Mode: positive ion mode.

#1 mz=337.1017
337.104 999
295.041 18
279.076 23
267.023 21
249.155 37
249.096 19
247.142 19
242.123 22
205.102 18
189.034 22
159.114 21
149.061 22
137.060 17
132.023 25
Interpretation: The ion is C18H18NaO5+. Another ion of the same compound would help confirm this. RT = 48 s

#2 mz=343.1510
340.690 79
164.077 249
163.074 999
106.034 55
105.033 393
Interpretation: [M+H]+ of C20H22O5; best candidate, uncertain: Di(propylene glycol) dibenzoate, CC(COCC(C)OC(=O)c1ccccc1)OC(=O)c1ccccc1. This scan alone may not settle the call. RT = 49 s.
Chance of each structure for C20H22O5 [M+H]+: Di(propylene glycol) dibenzoate, CC(COCC(C)OC(=O)c1ccccc1)OC(=O)c1ccccc1, p=0.52; 2-(2-benzoyloxypropoxy)propyl benzoate, CC(COC(=O)c1ccccc1)OCC(C)OC(=O)c1ccccc1, p=0.16; 3-(3-benzoyloxypropoxy)propyl benzoate, O=C(OCCCOCCCOC(=O)c1ccccc1)c1ccccc1, p=0.05; 2-(1-benzoyloxypropan-2-yloxy)propyl benzoate, CC(COC(=O)c1ccccc1)OC(C)COC(=O)c1ccccc1, p=0.05; something else, p=0.22
Peak formulas, by exact mass: 163.074 C10H11O2+ (C10H12O3 lost); 105.033 C7H5O+

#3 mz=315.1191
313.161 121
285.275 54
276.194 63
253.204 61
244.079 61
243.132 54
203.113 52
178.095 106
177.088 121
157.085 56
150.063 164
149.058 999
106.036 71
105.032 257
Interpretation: [M+H]+ of C18H18O5; a weak lead is Diethylene glycol dibenzoate, O=C(OCCOCCOC(=O)c1ccccc1)c1ccccc1 or something close to it. This scan alone may not settle the call. RT = 49 s.
Chance of each structure for C18H18O5 [M+H]+: Diethylene glycol dibenzoate, O=C(OCCOCCOC(=O)c1ccccc1)c1ccccc1, p=0.33; something else, p=0.67
Peak formulas, by exact mass: 177.088 C11H13O2+ (C7H6O3 lost); 157.085 C8H13O3+ (C10H6O2 lost); 149.058 C9H9O2+ (C9H10O3 lost); 105.032 C7H5O+

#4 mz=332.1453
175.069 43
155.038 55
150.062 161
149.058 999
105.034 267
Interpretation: [M+NH4]+ of C18H18O5; a weak lead is Diethylene glycol dibenzoate, O=C(OCCOCCOC(=O)c1ccccc1)c1ccccc1 or something close to it. RT = 52 s.
Chance of each structure for C18H18O5 [M+NH4]+: Diethylene glycol dibenzoate, O=C(OCCOCCOC(=O)c1ccccc1)c1ccccc1, p=0.45; something else, p=0.55
Peak formulas, by exact mass: 149.058 C9H9O2+ (C9H13NO3 lost); 105.034 C7H5O+

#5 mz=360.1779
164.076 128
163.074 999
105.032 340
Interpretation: Likely Di(propylene glycol) dibenzoate, CC(COCC(C)OC(=O)c1ccccc1)OC(=O)c1ccccc1 or a close isomer (C20H22O5, [M+NH4]+). Class: Benzene and substituted derivatives. RT = 53 s.
Chance of each structure for C20H22O5 [M+NH4]+: Di(propylene glycol) dibenzoate, CC(COCC(C)OC(=O)c1ccccc1)OC(=O)c1ccccc1, p=0.31; 2-(2-benzoyloxypropoxy)propyl benzoate, CC(COC(=O)c1ccccc1)OCC(C)OC(=O)c1ccccc1, p=0.14; 2-(1-benzoyloxypropan-2-yloxy)propyl benzoate, CC(COC(=O)c1ccccc1)OC(C)COC(=O)c1ccccc1, p=0.06; 3-(3-benzoyloxypropoxy)propyl benzoate, O=C(OCCCOCCCOC(=O)c1ccccc1)c1ccccc1, p=0.04; something else, p=0.45
Peak formulas, by exact mass: 163.074 C10H11O2+ (C10H15NO3 lost); 105.032 C7H5O+

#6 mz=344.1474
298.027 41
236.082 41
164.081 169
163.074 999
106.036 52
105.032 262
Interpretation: Tentative composition C19H22NO5+. This scan alone may not settle the call. RT = 72 s.
Peak formulas, by exact mass: 163.074 C10H11O2+ (C9H11NO3 lost); 105.032 C7H5O+

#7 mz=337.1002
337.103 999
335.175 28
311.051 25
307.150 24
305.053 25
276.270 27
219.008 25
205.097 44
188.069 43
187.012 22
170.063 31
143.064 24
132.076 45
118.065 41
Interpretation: Tentative composition C15H17N2O7+. This scan alone may not settle the call. RT = 74 s.
Peak formulas, by exact mass: 337.103 C15H17N2O7+ precursor; 205.097 C11H13N2O2+ (C4H4O5 lost); 188.069 C11H10NO2+ (C4H7NO5 lost); 118.065 C8H8N+

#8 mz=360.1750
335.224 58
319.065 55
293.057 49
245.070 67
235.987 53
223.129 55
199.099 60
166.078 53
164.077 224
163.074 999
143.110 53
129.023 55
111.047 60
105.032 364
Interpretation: Likely Di(propylene glycol) dibenzoate, CC(COCC(C)OC(=O)c1ccccc1)OC(=O)c1ccccc1 or a close isomer (C20H22O5, [M+NH4]+). Class: Benzene and substituted derivatives. RT = 90 s.
Chance of each structure for C20H22O5 [M+NH4]+: Di(propylene glycol) dibenzoate, CC(COCC(C)OC(=O)c1ccccc1)OC(=O)c1ccccc1, p=0.30; 2-(2-benzoyloxypropoxy)propyl benzoate, CC(COC(=O)c1ccccc1)OCC(C)OC(=O)c1ccccc1, p=0.14; 2-(1-benzoyloxypropan-2-yloxy)propyl benzoate, CC(COC(=O)c1ccccc1)OC(C)COC(=O)c1ccccc1, p=0.06; 3-(3-benzoyloxypropoxy)propyl benzoate, O=C(OCCCOCCCOC(=O)c1ccccc1)c1ccccc1, p=0.04; something else, p=0.46
Peak formulas, by exact mass: 223.129 C13H19O3+ (C7H7NO2 lost); 163.074 C10H11O2+ (C10H15NO3 lost); 105.032 C7H5O+

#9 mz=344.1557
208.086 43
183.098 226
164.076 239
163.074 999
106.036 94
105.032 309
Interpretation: [M+H]+ of C20H22O5; a weak lead is Di(propylene glycol) dibenzoate, CC(COCC(C)OC(=O)c1ccccc1)OC(=O)c1ccccc1 or something close to it. The selected precursor is its M+1 isotope peak. RT = 91 s

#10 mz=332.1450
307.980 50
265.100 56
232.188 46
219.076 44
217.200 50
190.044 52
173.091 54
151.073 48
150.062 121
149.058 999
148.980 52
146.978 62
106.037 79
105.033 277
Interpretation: [M+NH4]+ of C18H18O5; a weak lead is Diethylene glycol dibenzoate, O=C(OCCOCCOC(=O)c1ccccc1)c1ccccc1 or something close to it. RT = 95 s.
Chance of each structure for C18H18O5 [M+NH4]+: Diethylene glycol dibenzoate, O=C(OCCOCCOC(=O)c1ccccc1)c1ccccc1, p=0.44; something else, p=0.56
Peak formulas, by exact mass: 151.073 C9H11O2+ (C9H11NO3 lost); 149.058 C9H9O2+ (C9H13NO3 lost); 105.033 C7H5O+

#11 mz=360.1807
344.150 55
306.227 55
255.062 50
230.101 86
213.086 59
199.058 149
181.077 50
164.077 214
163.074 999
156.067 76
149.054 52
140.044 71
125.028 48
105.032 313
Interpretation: Likely Di(propylene glycol) dibenzoate, CC(COCC(C)OC(=O)c1ccccc1)OC(=O)c1ccccc1 or a close isomer (C20H22O5, [M+NH4]+). Class: Benzene and substituted derivatives. RT = 99 s.
Chance of each structure for C20H22O5 [M+NH4]+: Di(propylene glycol) dibenzoate, CC(COCC(C)OC(=O)c1ccccc1)OC(=O)c1ccccc1, p=0.29; 2-(2-benzoyloxypropoxy)propyl benzoate, CC(COC(=O)c1ccccc1)OCC(C)OC(=O)c1ccccc1, p=0.14; 2-(1-benzoyloxypropan-2-yloxy)propyl benzoate, CC(COC(=O)c1ccccc1)OC(C)COC(=O)c1ccccc1, p=0.06; 3-(3-benzoyloxypropoxy)propyl benzoate, O=C(OCCCOCCCOC(=O)c1ccccc1)c1ccccc1, p=0.04; something else, p=0.47
Peak formulas, by exact mass: 344.150 C19H22NO5+ (CH4 lost); 230.101 C10H16NO5+ (C10H10 lost); 199.058 C9H11O5+ (C11H15N lost); 163.074 C10H11O2+ (C10H15NO3 lost); 105.032 C7H5O+

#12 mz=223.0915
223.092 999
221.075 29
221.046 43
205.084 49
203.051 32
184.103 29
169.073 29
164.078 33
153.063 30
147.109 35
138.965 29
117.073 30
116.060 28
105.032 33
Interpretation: Tentative composition C10H16NaO4+. Another ion of the same compound would help confirm this. RT = 118 s

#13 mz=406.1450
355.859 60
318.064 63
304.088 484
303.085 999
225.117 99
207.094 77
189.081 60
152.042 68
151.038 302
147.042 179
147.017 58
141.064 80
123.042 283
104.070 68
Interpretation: Tentative composition C20H24NO8+. This scan alone may not settle the call. RT = 119 s.
Peak formulas, by exact mass: 303.085 C16H15O6+ (C4H9NO2 lost); 151.038 C8H7O3+; 147.042 C9H7O2+; 123.042 C7H7O2+; 104.070 C4H10NO2+

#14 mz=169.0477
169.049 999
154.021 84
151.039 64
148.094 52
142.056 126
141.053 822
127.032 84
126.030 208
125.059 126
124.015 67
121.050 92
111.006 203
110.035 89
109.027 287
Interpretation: The ion is C8H9O4+. This scan alone may not settle the call. RT = 124 s.
Peak formulas, by exact mass: 169.049 C8H9O4+ precursor; 151.039 C8H7O3+ (H2O lost); 141.053 C7H9O3+ (CO lost); 125.059 C7H9O2+ (CO2 lost); 111.006 C5H3O3+ (C3H6O lost); 109.027 C6H5O2+ (C2H4O2 lost)

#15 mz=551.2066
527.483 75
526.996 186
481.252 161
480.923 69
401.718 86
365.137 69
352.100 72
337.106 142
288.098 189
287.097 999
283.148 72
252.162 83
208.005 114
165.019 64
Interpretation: Likely Phenylacetylglutamine, NC(=O)CCC(NC(=O)Cc1ccccc1)C(=O)O (C13H16N2O4, [2M+Na]+). Class: Carboxylic acids and derivatives. Another ion of the same compound would help confirm this. RT = 125 s.
Peak formulas, by exact mass: 208.005 C3H7NNaO8+; 165.019 C8H5O4+

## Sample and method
Species: Homo sapiens
Acquired on: maXis
Study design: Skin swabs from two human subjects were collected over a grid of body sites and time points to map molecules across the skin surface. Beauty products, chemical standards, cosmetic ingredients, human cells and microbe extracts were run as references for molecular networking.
Material: skin swab
Title: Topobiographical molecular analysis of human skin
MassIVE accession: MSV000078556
